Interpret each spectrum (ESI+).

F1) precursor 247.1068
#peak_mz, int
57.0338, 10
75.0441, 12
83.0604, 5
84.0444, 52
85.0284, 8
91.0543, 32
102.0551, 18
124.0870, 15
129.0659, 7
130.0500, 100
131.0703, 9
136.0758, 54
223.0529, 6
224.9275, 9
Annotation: Likely Phenylacetylglutamine, NC(=O)CCC(NC(=O)Cc1ccccc1)C(=O)O (C13H16N2O4, [M+H-H2O]+). Class: Carboxylic acids and derivatives. Confidence 0.87. RT 2.5 min.
Candidates, with the chance of each: Phenylacetylglutamine, NC(=O)CCC(NC(=O)Cc1ccccc1)C(=O)O as [M+H-H2O]+, p=0.87 | Antineoplaston A10, O=C1CCC(NC(=O)Cc2ccccc2)C(=O)N1 as [M+H]+, p=0.07 | something else, p=0.06
Peak formulas, by exact mass: 57.0338 C3H5O+ | 75.0441 C3H7O2+ | 83.0604 C4H7N2+ | 84.0444 C4H6NO+ | 85.0284 C4H5O2+ | 91.0543 C7H7+ benzyl/tropylium | 102.0551 C4H8NO2+ | 129.0659 C5H9N2O2+ | 130.0500 C5H8NO3+ from *C(CCC(N)=O)C(=O)O | 131.0703 C6H11O3+ | 136.0758 C8H10NO+ from *NC(=O)Cc1ccccc1

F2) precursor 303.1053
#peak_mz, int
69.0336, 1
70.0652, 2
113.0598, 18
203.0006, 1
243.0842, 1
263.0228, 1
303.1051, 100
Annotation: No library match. No confident formula. Low-mass fragments fit 113.0598 C6H9O2+, 70.0652 C4H8N+. RT 2.6 min.

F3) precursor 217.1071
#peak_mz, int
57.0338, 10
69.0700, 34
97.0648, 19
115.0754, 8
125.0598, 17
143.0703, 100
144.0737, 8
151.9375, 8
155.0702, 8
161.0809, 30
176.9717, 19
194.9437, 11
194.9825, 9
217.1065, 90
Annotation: Tentative composition C10H17O5+. Confidence 0.59. RT 2.7 min.
Peak formulas, by exact mass: 57.0338 C3H5O+ | 69.0700 C5H9+ | 97.0648 C6H9O+ | 115.0754 C6H11O2+ | 125.0598 C7H9O2+ | 143.0703 C7H11O3+ | 155.0702 C8H11O3+ | 161.0809 C7H13O4+ | 217.1065 C10H17O5+ (precursor)

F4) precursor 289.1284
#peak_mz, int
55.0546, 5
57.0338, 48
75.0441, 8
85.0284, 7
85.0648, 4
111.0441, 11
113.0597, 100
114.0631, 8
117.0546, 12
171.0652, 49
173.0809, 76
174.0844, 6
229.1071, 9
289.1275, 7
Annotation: Tentative composition C13H21O7+. Confidence 0.69. RT 2.7 min.
Peak formulas, by exact mass: 55.0546 C4H7+ | 57.0338 C3H5O+ | 75.0441 C3H7O2+ | 85.0284 C4H5O2+ | 85.0648 C5H9O+ | 111.0441 C6H7O2+ | 113.0597 C6H9O2+ | 117.0546 C5H9O3+ | 171.0652 C8H11O4+ | 173.0809 C8H13O4+ | 229.1071 C11H17O5+ | 289.1275 C13H21O7+ (precursor)

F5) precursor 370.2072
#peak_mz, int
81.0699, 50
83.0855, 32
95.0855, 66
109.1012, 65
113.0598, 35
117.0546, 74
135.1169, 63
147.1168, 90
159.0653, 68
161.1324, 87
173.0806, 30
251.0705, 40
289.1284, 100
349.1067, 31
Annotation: Tentative composition C15H32NO9+. The call may need more than this one scan. Confidence 0.56. RT 2.7 min.
Peak formulas, by exact mass: 81.0699 C6H9+ | 83.0855 C6H11+ | 95.0855 C7H11+ | 109.1012 C8H13+ | 113.0598 C6H9O2+ | 117.0546 C5H9O3+ | 135.1169 C10H15+ | 147.1168 C11H15+ | 159.0653 C7H11O4+ | 161.1324 C12H17+ | 173.0806 C8H13O4+ | 289.1284 C13H21O7+

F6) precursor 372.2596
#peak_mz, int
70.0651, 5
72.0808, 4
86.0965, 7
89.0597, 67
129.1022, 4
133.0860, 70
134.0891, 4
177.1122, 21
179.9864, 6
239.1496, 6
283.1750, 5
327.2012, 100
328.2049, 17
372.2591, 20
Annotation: Likely formula C16H34O8 ([M+NH4]+, ion C16H38NO8+). Class: Organooxygen compounds. Confidence 0.86. RT 2.8 min.
Candidates for C16H34O8 [M+NH4]+, with the chance of each: CCOCCOCCOCCOCCOCCOCCOCCO, p=0.30 | CCC(O)COCCOCCOCCOCCOCCOCCO, p=0.05 | something else, p=0.65
Peak formulas, by exact mass: 89.0597 C4H9O2+ | 133.0860 C6H13O3+ | 177.1122 C8H17O4+ | 239.1496 C10H23O6+ | 283.1750 C12H27O7+ | 327.2012 C14H31O8+ | 372.2591 C16H38NO8+ (precursor)

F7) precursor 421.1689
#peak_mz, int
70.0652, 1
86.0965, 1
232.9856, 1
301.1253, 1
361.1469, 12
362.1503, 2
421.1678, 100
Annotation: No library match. No confident formula. Neutral losses: C2H4O2 to 361.1469. Low-mass fragments fit 86.0965 C5H12N+. RT 2.9 min.

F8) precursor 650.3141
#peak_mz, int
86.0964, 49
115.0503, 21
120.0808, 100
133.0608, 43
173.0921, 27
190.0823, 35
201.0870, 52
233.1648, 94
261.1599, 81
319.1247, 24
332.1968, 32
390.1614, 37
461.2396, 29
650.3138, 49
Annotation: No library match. Candidate ion formulas, none certain: C29H44N7O10+ (score 0.25, explains 100%); C28H48N3O14+ (score 0.16, explains 97%). Low-mass fragments fit 173.0921 C7H13N2O3+, 120.0808 C8H10N+, 115.0503 C4H7N2O2+, 86.0964 C5H12N+. RT 2.9 min.

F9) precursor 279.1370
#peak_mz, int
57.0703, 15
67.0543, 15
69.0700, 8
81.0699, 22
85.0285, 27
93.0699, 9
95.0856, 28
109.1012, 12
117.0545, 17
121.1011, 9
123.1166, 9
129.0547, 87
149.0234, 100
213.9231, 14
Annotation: Tentative composition C11H23N2O4S+. Another ion of the same compound would help confirm this. Confidence 0.57. RT 2.9 min.
Peak formulas, by exact mass: 57.0703 C4H9+ | 67.0543 C5H7+ | 69.0700 C5H9+ | 81.0699 C6H9+ | 85.0285 C4H5O2+ | 93.0699 C7H9+ | 95.0856 C7H11+ | 109.1012 C8H13+ | 117.0545 C5H9O3+ | 121.1011 C9H13+ | 123.1166 C9H15+ | 129.0547 C6H9O3+ | 149.0234 C8H5O3+

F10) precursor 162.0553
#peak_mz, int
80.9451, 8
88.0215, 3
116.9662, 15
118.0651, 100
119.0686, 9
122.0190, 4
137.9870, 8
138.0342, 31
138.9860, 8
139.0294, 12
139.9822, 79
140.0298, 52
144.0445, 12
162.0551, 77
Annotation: Tentatively Indole-3-carboxylic acid, O=C(O)c1c[nH]c2ccccc12 or a related isomer (C9H7NO2, [M+H]+). RT 3.0 min.

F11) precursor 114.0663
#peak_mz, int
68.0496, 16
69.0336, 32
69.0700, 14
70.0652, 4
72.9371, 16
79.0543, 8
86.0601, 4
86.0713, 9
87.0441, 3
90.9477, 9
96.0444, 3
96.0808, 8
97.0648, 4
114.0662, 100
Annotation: Tentative composition C4H8N3O+. RT 3.0 min.

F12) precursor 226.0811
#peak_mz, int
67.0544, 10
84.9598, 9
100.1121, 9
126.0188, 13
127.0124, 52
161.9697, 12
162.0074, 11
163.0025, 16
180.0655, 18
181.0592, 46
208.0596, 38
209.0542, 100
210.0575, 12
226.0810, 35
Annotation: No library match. No confident formula. Neutral losses: NH3 to 209.0542, CH3NO to 181.0592. Low-mass fragments fit 126.0188 C5H4NO3+, 67.0544 C5H7+. RT 3.0 min.

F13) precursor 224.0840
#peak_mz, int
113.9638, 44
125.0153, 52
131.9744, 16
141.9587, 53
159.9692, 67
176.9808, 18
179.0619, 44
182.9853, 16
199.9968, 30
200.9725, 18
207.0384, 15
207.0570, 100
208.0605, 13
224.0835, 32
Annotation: Composition C12H15ClNO+; not identified further. Much of the strong signal is not assigned to this ion. RT 3.1 min.

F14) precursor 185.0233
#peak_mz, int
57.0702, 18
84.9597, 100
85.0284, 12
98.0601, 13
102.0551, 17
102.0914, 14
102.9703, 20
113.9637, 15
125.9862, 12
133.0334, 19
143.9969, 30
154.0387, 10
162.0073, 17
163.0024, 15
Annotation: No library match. No confident formula. RT 3.1 min.

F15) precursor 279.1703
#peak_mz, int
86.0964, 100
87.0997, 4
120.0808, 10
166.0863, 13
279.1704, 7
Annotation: Tentatively H-Leu-Phe-OH, CC(C)CC(N)C(=O)NC(Cc1ccccc1)C(=O)O or a related isomer (C15H22N2O3, [M+H]+). Class: Carboxylic acids and derivatives. Confidence 0.52. RT 3.2 min.
Candidates for C15H22N2O3 [M+H]+, with the chance of each: H-Leu-Phe-OH, CC(C)CC(N)C(=O)NC(Cc1ccccc1)C(=O)O, p=0.52 | H-Ile-Phe, CCC(C)C(N)C(=O)NC(Cc1ccccc1)C(=O)O, p=0.06 | something else, p=0.42
Peak formulas, by exact mass: 86.0964 C5H12N+ | 120.0808 C8H10N+ | 166.0863 C9H12NO2+ | 279.1704 C15H23N2O3+ (precursor)

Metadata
Species: Baboon
Acquired on: Q Exactive
Study design: Untargeted LC-MS/MS profiling of baboon blood samples run in positive mode with a pooled QC.
Preparation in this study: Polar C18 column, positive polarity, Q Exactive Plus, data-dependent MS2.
Method: Polar C18, positive polarity, Q Exactive Plus, ddMS2
Material: blood
Data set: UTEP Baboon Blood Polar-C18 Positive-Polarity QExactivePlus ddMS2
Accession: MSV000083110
